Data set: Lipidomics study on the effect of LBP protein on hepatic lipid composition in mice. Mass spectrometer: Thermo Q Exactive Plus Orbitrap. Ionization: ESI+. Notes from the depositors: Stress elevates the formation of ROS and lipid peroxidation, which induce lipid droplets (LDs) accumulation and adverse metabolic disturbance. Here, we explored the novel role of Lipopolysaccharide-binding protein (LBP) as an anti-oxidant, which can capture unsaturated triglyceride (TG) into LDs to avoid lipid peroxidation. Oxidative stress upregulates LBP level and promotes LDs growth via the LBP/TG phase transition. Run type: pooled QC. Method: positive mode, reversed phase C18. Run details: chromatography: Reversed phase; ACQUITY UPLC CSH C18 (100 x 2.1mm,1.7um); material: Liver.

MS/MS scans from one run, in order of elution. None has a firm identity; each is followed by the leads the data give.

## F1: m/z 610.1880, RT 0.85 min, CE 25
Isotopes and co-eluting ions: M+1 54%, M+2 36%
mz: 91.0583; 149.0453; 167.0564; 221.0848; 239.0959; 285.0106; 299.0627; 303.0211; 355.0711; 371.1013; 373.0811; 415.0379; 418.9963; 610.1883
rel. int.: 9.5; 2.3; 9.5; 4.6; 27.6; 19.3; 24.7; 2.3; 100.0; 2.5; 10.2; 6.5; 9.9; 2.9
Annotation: Likely siloxane background ion.

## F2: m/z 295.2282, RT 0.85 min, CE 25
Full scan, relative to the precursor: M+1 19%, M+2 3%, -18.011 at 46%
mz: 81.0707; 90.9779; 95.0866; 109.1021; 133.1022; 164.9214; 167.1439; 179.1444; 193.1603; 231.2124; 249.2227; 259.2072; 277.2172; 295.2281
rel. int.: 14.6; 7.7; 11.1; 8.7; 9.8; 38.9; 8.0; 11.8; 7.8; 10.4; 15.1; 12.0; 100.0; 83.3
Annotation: Likely formula C18H30O3 ([M+H]+, ion C18H31O3+).

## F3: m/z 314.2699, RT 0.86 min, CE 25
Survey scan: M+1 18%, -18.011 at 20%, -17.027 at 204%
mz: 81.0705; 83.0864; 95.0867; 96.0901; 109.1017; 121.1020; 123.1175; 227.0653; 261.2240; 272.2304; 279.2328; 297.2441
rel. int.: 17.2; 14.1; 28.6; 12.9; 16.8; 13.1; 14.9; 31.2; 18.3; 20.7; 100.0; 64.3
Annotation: Ion formula C18H36NO3+; adduct and structure open. This scan alone may not settle the call.
Peak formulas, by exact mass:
- 81.0705 = C6H9+
- 83.0864 = C6H11+
- 95.0867 = C7H11+
- 109.1017 = C8H13+
- 121.1020 = C9H13+
- 123.1175 = C9H15+
- 261.2240 = C18H29O+ (2 H2O + NH3 lost)
- 297.2441 = C18H33O3+ (NH3 lost)

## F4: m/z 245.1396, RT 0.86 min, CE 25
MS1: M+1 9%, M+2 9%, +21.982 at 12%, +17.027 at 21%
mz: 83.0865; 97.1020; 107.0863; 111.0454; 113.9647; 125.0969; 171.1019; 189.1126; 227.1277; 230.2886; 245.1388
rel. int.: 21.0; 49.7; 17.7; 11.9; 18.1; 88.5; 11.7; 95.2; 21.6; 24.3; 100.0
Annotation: Precursor loses C6H10O5 to 83.0865. Fragments with one fitting formula: 125.0969 C8H13O+, 111.0454 C6H7O2+, 107.0863 C8H11+, 97.1020 C7H13+, 83.0865 C6H11+.

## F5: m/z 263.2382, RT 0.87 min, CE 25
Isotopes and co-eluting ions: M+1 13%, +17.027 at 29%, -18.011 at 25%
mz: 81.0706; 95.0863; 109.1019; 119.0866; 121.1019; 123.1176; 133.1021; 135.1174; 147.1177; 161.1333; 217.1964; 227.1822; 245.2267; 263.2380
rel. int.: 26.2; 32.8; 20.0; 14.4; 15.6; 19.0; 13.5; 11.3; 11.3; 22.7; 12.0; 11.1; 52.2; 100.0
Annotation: Ion formula C18H31O+; adduct and structure open. This scan alone may not settle the call.
Peak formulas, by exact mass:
- 81.0706 = C6H9+
- 95.0863 = C7H11+
- 109.1019 = C8H13+
- 119.0866 = C9H11+
- 121.1019 = C9H13+
- 123.1176 = C9H15+
- 133.1021 = C10H13+
- 135.1174 = C10H15+
- 147.1177 = C11H15+
- 161.1333 = C12H17+
- 217.1964 = C16H25+ (C2H6O lost)
- 263.2380 = C18H31O+ precursor

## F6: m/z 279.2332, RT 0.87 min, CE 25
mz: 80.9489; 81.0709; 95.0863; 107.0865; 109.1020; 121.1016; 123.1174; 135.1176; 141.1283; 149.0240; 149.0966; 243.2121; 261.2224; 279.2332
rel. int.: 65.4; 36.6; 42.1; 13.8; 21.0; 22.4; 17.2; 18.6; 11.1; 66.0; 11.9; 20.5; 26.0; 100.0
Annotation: Ion formula C18H31O2+; adduct and structure open. The spectrum may be mixed.
Peak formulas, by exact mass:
- 81.0709 = C6H9+
- 95.0863 = C7H11+
- 107.0865 = C8H11+
- 109.1020 = C8H13+
- 121.1016 = C9H13+
- 123.1174 = C9H15+
- 135.1176 = C10H15+
- 141.1283 = C9H17O+
- 149.0966 = C10H13O+
- 243.2121 = C18H27+ (2 H2O lost)
- 261.2224 = C18H29O+ (H2O lost)
- 279.2332 = C18H31O2+ precursor

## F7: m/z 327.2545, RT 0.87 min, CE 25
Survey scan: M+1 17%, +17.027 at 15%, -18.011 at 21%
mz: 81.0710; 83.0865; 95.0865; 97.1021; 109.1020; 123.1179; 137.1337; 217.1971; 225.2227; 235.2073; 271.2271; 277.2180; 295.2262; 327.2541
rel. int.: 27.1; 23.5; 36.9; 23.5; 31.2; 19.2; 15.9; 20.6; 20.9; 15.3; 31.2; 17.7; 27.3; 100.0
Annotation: Ion formula C19H35O4+; adduct and structure open. This scan alone may not settle the call.
Peak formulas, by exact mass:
- 81.0710 = C6H9+
- 83.0865 = C6H11+
- 95.0865 = C7H11+
- 97.1021 = C7H13+
- 109.1020 = C8H13+
- 123.1179 = C9H15+
- 137.1337 = C10H17+
- 217.1971 = C16H25+
- 225.2227 = C15H29O+
- 235.2073 = C16H27O+ (C3H8O3 lost)
- 277.2180 = C18H29O2+ (CH6O2 lost)
- 327.2541 = C19H35O4+ precursor

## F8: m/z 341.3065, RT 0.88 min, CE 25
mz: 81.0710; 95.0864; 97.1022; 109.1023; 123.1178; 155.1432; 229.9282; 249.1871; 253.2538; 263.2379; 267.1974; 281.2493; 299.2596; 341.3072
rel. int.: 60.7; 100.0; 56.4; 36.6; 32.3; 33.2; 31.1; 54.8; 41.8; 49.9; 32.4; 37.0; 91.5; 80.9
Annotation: Probably MG 18:0, C21H42O4, as [M+H-H2O]+. The spectrum may be mixed.
Peak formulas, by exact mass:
- 81.0710 = C6H9+
- 95.0864 = C7H11+
- 97.1022 = C7H13+
- 109.1023 = C8H13+
- 123.1178 = C9H15+
- 253.2538 = C17H33O+ (C4H8O2 lost)
- 281.2493 = C18H33O2+ (C3H8O lost)
- 299.2596 = C18H35O3+ (C3H6 lost)
- 341.3072 = C21H41O3+ precursor

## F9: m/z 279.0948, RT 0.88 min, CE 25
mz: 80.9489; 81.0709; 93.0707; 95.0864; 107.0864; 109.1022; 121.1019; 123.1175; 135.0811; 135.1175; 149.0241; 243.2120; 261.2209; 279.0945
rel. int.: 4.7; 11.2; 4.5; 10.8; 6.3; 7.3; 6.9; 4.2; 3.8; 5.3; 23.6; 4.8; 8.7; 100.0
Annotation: Tentative composition C18H16OP+. The spectrum may be mixed.

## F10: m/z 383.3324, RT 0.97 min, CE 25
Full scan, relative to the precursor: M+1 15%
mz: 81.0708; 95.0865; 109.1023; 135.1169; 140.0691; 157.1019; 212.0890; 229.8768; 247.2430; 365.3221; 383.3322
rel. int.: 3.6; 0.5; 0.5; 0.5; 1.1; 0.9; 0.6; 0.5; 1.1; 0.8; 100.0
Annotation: Likely formula C27H42O ([M+H]+, ion C27H43O+).
Ranked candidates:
- 0.51 3,5-cholestadien-7-one, CC(C)CCCC(C)C1CCC2C3C(=O)C=C4C=CCCC4(C)C3CCC12C as [M+H]+
- 0.13 CC(C)CCCC(C)C1CCC2C3=CC=C4CC(=O)CCC4(C)C3CCC21C as [M+H]+
- 0.04 7-Oxocholesterol, CC(C)CCCC(C)C1CCC2C3C(=O)C=C4CC(O)CCC4(C)C3CCC12C as [M+H-H2O]+
- 0.04 CC(C)CCCC(C)C1CCC2C3C(C=O)=C4C=CCCC4(C)C3CCC12C as [M+H]+
- 0.28 something else
Peak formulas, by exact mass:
- 81.0708 = C6H9+
- 95.0865 = C7H11+
- 109.1023 = C8H13+
- 157.1019 = C12H13+
- 365.3221 = C27H41+ (H2O lost)
- 383.3322 = C27H43O+ precursor

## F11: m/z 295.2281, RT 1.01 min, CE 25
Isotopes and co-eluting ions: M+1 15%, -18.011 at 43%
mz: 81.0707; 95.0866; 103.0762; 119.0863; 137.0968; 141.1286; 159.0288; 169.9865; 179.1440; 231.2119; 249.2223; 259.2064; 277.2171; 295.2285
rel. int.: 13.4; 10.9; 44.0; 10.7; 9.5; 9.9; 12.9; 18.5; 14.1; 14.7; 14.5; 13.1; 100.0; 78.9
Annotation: Ion formula C18H31O3+; adduct and structure open.

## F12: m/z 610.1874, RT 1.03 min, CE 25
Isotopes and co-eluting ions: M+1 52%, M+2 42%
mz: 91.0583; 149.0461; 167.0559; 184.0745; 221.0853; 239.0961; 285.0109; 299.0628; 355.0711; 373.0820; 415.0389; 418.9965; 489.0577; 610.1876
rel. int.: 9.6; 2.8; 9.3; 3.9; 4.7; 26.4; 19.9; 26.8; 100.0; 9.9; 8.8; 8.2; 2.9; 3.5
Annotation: Likely siloxane background ion.

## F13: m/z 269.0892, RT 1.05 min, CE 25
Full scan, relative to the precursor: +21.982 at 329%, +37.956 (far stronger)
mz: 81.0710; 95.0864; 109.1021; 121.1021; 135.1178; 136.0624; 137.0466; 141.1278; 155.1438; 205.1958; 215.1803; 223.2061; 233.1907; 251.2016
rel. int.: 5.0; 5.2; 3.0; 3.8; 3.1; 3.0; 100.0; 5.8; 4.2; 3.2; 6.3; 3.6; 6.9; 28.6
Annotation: [M+H]+ of C10H12N4O5; best candidate, uncertain: Inosine, O=c1nc[nH]c2c1ncn2C1OC(CO)C(O)C1O.
Ranked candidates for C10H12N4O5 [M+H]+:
- 0.51 Inosine, O=c1nc[nH]c2c1ncn2C1OC(CO)C(O)C1O
- 0.19 Allopurinol riboside, OCC1OC(n2ncc3c(O)ncnc32)C(O)C1O
- 0.30 something else
Peak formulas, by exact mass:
- 81.0710 = C6H9+
- 95.0864 = C7H11+
- 137.0466 = C5H5N4O+

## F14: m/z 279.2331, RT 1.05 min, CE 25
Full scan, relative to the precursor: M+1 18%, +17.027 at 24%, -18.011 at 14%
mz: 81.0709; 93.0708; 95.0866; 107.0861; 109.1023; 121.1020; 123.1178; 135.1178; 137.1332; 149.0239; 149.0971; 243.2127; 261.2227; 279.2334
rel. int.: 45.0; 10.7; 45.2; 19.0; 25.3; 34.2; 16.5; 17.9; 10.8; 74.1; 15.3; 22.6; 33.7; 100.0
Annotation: Ion formula C18H31O2+; adduct and structure open. Class: Fatty Acyls.
Peak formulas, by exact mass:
- 81.0709 = C6H9+
- 93.0708 = C7H9+
- 95.0866 = C7H11+
- 107.0861 = C8H11+
- 109.1023 = C8H13+
- 121.1020 = C9H13+
- 123.1178 = C9H15+
- 135.1178 = C10H15+
- 137.1332 = C10H17+
- 149.0971 = C10H13O+
- 243.2127 = C18H27+ (2 H2O lost)
- 261.2227 = C18H29O+ (H2O lost)
- 279.2334 = C18H31O2+ precursor

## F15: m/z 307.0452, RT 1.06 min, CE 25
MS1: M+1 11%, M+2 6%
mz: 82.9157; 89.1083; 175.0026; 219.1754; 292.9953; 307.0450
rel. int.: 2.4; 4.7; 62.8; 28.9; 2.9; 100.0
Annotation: Likely Inosine, O=c1nc[nH]c2c1ncn2C1OC(CO)C(O)C1O (C10H12N4O5, [M+K]+). Class: Purine nucleosides. This ion alone may not settle the call.
Peak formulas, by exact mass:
- 175.0026 = C5H4KN4O+
- 307.0450 = C10H12KN4O5+ precursor

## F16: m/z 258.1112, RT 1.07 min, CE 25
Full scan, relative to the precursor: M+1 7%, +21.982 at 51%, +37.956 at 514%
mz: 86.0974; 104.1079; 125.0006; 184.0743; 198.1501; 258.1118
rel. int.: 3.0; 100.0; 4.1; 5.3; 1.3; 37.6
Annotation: Tentative formulas, best first: C8H21NO6P+ (score 0.82, explains 93%). Under C8H21NO6P+: assigned ions: 184.0743 C5H15NO4P+, 125.0006 C2H6O4P+, 104.1079 C5H14NO+. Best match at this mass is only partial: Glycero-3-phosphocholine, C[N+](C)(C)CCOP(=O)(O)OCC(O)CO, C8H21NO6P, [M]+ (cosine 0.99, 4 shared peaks).

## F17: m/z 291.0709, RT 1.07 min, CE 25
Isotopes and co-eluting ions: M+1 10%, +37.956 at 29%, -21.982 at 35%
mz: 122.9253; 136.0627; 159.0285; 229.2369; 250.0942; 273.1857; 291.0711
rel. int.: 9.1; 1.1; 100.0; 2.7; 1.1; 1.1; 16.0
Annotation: [M+Na]+ of C10H12N4O5; best candidate, uncertain: Inosine, O=c1nc[nH]c2c1ncn2C1OC(CO)C(O)C1O. This ion alone may not settle the call.
Peak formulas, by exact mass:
- 159.0285 = C5H4N4NaO+
- 291.0711 = C10H12N4NaO5+ precursor

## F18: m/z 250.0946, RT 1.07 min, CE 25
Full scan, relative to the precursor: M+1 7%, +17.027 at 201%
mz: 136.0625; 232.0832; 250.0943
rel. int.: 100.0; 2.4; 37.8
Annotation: Tentative composition C10H12N5O3+.
Peak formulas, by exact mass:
- 136.0625 = C5H6N5+
- 250.0943 = C10H12N5O3+ precursor

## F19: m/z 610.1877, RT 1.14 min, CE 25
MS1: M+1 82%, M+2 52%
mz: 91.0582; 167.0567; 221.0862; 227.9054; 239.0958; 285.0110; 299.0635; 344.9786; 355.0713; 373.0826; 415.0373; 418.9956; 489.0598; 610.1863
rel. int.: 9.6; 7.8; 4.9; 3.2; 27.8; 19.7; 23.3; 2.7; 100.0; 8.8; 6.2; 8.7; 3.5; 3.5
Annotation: Likely siloxane background ion.

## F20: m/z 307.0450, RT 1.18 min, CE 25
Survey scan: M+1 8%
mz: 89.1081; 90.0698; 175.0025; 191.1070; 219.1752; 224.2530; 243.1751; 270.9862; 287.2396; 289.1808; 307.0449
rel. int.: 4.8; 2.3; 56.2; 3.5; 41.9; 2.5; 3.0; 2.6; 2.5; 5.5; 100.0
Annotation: Tentatively Inosine, O=c1nc[nH]c2c1ncn2C1OC(CO)C(O)C1O or a related isomer (C10H12N4O5, [M+K]+). This ion alone may not settle the call.
Peak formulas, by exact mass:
- 175.0025 = C5H4KN4O+
- 307.0449 = C10H12KN4O5+ precursor

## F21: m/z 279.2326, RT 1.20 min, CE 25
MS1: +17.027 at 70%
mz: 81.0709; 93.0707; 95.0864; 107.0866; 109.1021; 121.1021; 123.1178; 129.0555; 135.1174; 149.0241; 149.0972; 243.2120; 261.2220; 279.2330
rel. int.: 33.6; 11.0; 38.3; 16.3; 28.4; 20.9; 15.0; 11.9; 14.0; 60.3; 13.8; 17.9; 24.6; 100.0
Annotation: Ion formula C18H31O2+; adduct and structure open.
Peak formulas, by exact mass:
- 81.0709 = C6H9+
- 93.0707 = C7H9+
- 95.0864 = C7H11+
- 107.0866 = C8H11+
- 109.1021 = C8H13+
- 121.1021 = C9H13+
- 123.1178 = C9H15+
- 135.1174 = C10H15+
- 149.0972 = C10H13O+
- 243.2120 = C18H27+ (2 H2O lost)
- 279.2330 = C18H31O2+ precursor

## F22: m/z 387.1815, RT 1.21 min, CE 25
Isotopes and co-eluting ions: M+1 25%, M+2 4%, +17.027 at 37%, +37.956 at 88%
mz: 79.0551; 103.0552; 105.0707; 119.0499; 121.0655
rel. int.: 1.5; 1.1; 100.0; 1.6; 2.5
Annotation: [M+H]+ of C22H26O6; best candidate, uncertain: Cc1ccc(C2OC3COC(c4ccc(C)cc4)OC3C(C(O)CO)O2)cc1.
Ranked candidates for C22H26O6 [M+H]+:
- 0.59 Cc1ccc(C2OC3COC(c4ccc(C)cc4)OC3C(C(O)CO)O2)cc1
- 0.41 something else
Peak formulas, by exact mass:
- 105.0707 = C8H9+

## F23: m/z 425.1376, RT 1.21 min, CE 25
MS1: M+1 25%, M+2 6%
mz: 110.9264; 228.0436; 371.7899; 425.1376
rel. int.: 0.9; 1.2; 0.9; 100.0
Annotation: Ion formula C22H26KO6+; adduct and structure open. This ion alone may not settle the call.

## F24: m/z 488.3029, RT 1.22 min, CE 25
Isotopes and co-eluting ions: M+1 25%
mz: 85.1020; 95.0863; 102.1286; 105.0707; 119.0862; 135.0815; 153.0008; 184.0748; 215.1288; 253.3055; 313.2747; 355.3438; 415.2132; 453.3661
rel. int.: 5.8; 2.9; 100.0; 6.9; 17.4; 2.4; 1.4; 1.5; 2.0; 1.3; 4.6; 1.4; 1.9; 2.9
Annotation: Tentative composition C28H42NO6+.
Peak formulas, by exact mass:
- 85.1020 = C6H13+
- 102.1286 = C6H16N+
- 105.0707 = C8H9+
- 119.0862 = C9H11+

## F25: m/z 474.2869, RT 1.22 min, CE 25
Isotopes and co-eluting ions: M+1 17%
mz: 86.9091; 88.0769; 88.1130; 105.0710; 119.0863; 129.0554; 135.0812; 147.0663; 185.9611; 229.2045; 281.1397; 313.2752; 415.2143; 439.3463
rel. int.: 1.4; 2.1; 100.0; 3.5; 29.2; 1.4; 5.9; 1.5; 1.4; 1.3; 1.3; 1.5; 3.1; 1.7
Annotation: Tentative composition C27H40NO6+. This scan alone may not settle the call.
Peak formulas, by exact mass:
- 88.1130 = C5H14N+
- 119.0863 = C9H11+
- 135.0812 = C9H11O+

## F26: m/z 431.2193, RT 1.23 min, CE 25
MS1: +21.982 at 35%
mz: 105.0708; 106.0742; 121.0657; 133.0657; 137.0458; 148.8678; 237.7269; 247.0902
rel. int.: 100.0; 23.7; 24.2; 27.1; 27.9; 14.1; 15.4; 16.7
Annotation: Fragments with one fitting formula: 121.0657 C8H9O+, 105.0708 C8H9+. Tentative formulas, best first: C23H31N2O6+ (score 0.36, explains 72%).

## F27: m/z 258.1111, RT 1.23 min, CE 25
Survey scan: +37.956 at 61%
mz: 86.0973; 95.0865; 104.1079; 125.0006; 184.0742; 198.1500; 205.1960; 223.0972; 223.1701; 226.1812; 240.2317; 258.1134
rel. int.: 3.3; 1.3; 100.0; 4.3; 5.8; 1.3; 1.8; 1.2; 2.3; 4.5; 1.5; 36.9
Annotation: Tentative formulas, best first: C8H21NO6P+ (score 0.70, explains 67%); C10H21KNO4+ (score 0.09, explains 58%). Under C8H21NO6P+: fragment formulas: 184.0742 C5H15NO4P+, 125.0006 C2H6O4P+, 104.1079 C5H14NO+. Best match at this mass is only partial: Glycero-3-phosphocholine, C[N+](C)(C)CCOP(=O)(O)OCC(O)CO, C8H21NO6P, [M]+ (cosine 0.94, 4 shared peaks).

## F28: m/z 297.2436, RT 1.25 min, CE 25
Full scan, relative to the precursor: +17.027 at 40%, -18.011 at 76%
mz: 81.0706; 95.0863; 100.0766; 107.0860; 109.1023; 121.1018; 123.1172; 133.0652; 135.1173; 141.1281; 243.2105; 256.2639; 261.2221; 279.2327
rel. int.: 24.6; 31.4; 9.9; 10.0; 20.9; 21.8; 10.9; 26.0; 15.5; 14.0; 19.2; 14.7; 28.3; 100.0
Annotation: Ion formula C18H33O3+; adduct and structure open.
Peak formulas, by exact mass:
- 81.0706 = C6H9+
- 95.0863 = C7H11+
- 107.0860 = C8H11+
- 109.1023 = C8H13+
- 121.1018 = C9H13+
- 123.1172 = C9H15+
- 133.0652 = C9H9O+
- 135.1173 = C10H15+
- 141.1281 = C9H17O+

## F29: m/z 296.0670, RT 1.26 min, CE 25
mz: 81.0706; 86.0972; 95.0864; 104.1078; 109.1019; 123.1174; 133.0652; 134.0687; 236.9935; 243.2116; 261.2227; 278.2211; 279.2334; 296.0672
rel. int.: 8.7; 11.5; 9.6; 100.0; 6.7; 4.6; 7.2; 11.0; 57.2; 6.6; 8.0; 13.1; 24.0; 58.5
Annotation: Likely Glycero-3-phosphocholine, C[N+](C)(C)CCOP(=O)([O-])OCC(O)CO (C8H20NO6P, [M+K]+). The spectrum may be mixed.
Ranked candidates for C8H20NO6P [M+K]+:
- 0.86 Glycero-3-phosphocholine, C[N+](C)(C)CCOP(=O)([O-])OCC(O)CO
- 0.14 something else
Peak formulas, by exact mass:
- 81.0706 = C6H9+
- 86.0972 = C5H12N+
- 95.0864 = C7H11+
- 104.1078 = C5H14NO+ choline
- 109.1019 = C8H13+
- 236.9935 = C5H11KO6P+ (C3H9N lost)
- 296.0672 = C8H20KNO6P+ precursor
